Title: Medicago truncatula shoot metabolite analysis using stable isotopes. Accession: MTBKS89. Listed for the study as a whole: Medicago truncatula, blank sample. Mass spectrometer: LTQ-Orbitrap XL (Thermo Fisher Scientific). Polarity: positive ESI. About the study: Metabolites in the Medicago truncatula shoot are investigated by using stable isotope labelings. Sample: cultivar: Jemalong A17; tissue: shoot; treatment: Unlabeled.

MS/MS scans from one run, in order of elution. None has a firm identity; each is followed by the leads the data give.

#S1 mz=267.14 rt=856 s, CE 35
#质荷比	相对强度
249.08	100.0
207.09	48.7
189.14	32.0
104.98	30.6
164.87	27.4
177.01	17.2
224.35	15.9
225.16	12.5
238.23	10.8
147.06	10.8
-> Ion formula probably C11H23O7+. The call may need more than this one scan.

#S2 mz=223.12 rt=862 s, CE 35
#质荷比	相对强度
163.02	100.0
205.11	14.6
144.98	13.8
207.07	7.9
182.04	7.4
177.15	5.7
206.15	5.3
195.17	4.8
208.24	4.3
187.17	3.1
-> Ion formula probably C9H19O6+. The call may need more than this one scan.

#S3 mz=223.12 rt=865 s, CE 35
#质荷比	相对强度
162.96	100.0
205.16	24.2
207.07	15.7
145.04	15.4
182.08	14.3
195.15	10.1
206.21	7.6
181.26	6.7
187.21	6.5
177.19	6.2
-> Ion formula probably C9H19O6+. The call may need more than this one scan.
